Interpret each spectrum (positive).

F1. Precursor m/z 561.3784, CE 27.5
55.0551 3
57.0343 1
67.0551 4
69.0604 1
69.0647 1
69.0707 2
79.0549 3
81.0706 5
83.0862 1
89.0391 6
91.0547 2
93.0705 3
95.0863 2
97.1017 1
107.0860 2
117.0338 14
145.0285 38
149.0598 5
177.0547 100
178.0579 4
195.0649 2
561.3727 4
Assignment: Likely COc1cc(C=CC(=O)OCC2COC(=O)CCCCCCCCCCCCCCCCCCCO2)ccc1O (C33H52O7, [M+H]+).
Possible structures for C33H52O7 [M+H]+ (probability): 70% COc1cc(C=CC(=O)OCC2COC(=O)CCCCCCCCCCCCCCCCCCCO2)ccc1O; 30% none of these
Peak formulas, by exact mass: 177.0547 C10H9O3+ feruloyl acylium; 149.0598 C9H9O2+ (piece *C=Cc1ccc(O)c(OC)c1); 145.0285 C9H5O2+; 117.0338 C8H5O+; 89.0391 C7H5+; 81.0706 C6H9+

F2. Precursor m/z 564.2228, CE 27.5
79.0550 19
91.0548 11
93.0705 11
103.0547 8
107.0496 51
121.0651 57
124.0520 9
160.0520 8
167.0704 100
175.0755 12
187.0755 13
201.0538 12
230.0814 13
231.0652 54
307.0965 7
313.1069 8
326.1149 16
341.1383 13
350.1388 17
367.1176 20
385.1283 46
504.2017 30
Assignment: Best ion formula, uncertain: C31H34NO9+.
Possible structures for C31H33NO9 [M+H]+ (probability): 14% Rocaglamide I, COc1cc(OC)c2c(c1)OC1(c3ccc(OC)c(O)c3)C(c3ccccc3)C(C(=O)N(C)C)C(OC(C)=O)C21O; 86% none of these
Peak formulas, by exact mass: 504.2017 C29H30NO7+ loss of C2H4O2; 385.1283 C21H21O7+; 367.1176 C21H19O6+; 350.1388 C21H20NO4+; 341.1383 C20H21O5+; 326.1149 C19H18O5+•; 313.1069 C18H17O5+; 307.0965 C19H15O4+; 231.0652 C13H11O4+; 230.0814 C13H12NO3+; 187.0755 C12H11O2+; 175.0755 C11H11O2+; 167.0704 C9H11O3+; 121.0651 C8H9O+; 107.0496 C7H7O+; 103.0547 C8H7+; 93.0705 C7H9+; 91.0548 C7H7+; 79.0550 C6H7+

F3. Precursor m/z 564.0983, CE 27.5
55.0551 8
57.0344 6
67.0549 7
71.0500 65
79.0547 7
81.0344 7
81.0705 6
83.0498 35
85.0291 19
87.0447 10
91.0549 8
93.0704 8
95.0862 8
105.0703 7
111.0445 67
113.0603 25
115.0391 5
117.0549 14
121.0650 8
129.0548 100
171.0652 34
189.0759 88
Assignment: Candidate ion formulas, none certain: C24H22NO15+ (65% of fragment height). Top candidate: [M+NH4]+ of C24H18O15. Assuming C24H22NO15+: main product ions: 189.0759 C8H13O5+, 171.0652 C8H11O4+, 129.0548 C6H9O3+, 121.0650 C8H9O+, 117.0549 C5H9O3+, 115.0391 C5H7O3+, 113.0603 C6H9O2+, 111.0445 C6H7O2+, 105.0703 C8H9+, 95.0862 C7H11+, 93.0704 C7H9+, 91.0549 C7H7+, 87.0447 C4H7O2+, 85.0291 C4H5O2+, 83.0498 C5H7O+, 81.0705 C6H9+, 81.0344 C5H5O+, 79.0547 C6H7+, 71.0500 C4H7O+, 67.0549 C5H7+, 57.0344 C3H5O+, 55.0551 C4H7+.

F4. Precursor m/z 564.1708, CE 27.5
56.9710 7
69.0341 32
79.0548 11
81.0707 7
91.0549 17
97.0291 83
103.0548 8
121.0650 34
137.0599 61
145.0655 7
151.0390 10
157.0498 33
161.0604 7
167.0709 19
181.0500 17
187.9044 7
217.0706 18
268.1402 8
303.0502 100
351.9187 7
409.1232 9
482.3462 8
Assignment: Small ions: 167.0709 C9H11O3+, 157.0498 C7H9O4+, 137.0599 C8H9O2+, 121.0650 C8H9O+, 103.0548 C8H7+, 91.0549 C7H7+, 79.0548 C6H7+. Possible markers: 91.0549 (benzyl or tropylium).

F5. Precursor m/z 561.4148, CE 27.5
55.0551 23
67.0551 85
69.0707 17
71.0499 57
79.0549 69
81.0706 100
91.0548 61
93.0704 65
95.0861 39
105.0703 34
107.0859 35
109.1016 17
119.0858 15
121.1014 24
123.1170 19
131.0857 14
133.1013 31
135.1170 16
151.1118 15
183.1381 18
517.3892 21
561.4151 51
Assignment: Best ion formula, uncertain: C34H57O6+.
Peak formulas, by exact mass: 561.4151 C34H57O6+ precursor; 517.3892 C32H53O5+ loss of C2H4O; 183.1381 C11H19O2+; 151.1118 C10H15O+; 135.1170 C10H15+; 133.1013 C10H13+; 131.0857 C10H11+; 123.1170 C9H15+; 121.1014 C9H13+; 119.0858 C9H11+; 109.1016 C8H13+; 107.0859 C8H11+; 105.0703 C8H9+; 95.0861 C7H11+; 93.0704 C7H9+; 91.0548 C7H7+; 81.0706 C6H9+; 79.0549 C6H7+; 71.0499 C4H7O+; 69.0707 C5H9+; 67.0551 C5H7+; 55.0551 C4H7+

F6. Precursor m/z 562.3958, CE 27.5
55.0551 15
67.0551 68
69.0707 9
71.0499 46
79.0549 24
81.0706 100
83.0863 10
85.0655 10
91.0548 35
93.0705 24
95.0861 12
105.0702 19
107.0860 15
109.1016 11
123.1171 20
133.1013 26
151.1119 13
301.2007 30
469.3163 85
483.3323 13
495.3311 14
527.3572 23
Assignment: Small ions: 151.1119 C10H15O+, 133.1013 C10H13+, 123.1171 C9H15+, 109.1016 C8H13+, 107.0860 C8H11+, 105.0702 C8H9+, 95.0861 C7H11+, 93.0705 C7H9+, 91.0548 C7H7+. Possible markers: 91.0548 (benzyl or tropylium).

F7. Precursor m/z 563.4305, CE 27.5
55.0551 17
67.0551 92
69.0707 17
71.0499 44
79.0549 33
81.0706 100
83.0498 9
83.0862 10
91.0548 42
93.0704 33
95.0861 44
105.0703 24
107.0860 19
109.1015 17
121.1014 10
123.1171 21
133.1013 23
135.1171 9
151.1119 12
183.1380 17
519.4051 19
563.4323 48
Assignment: Best ion formula, uncertain: C34H59O6+.
Peak formulas, by exact mass: 563.4323 C34H59O6+ precursor; 519.4051 C32H55O5+ loss of C2H4O; 183.1380 C11H19O2+; 151.1119 C10H15O+; 135.1171 C10H15+; 133.1013 C10H13+; 123.1171 C9H15+; 121.1014 C9H13+; 109.1015 C8H13+; 107.0860 C8H11+; 105.0703 C8H9+; 95.0861 C7H11+; 93.0704 C7H9+; 91.0548 C7H7+; 83.0862 C6H11+; 83.0498 C5H7O+; 81.0706 C6H9+; 79.0549 C6H7+; 71.0499 C4H7O+; 69.0707 C5H9+; 67.0551 C5H7+; 55.0551 C4H7+

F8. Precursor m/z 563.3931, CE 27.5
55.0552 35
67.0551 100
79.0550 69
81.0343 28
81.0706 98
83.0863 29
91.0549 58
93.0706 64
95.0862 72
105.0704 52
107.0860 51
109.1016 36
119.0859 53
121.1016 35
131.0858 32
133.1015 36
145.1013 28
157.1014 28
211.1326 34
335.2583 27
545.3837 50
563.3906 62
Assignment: Precursor loses H2O to 545.3837. Small ions: 157.1014 C12H13+, 145.1013 C11H13+, 133.1015 C10H13+, 131.0858 C10H11+, 121.1016 C9H13+, 119.0859 C9H11+, 109.1016 C8H13+, 107.0860 C8H11+, 105.0704 C8H9+, 95.0862 C7H11+.

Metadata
Study organism: Persicaria chinensis
Instrument: Q Exactive
Data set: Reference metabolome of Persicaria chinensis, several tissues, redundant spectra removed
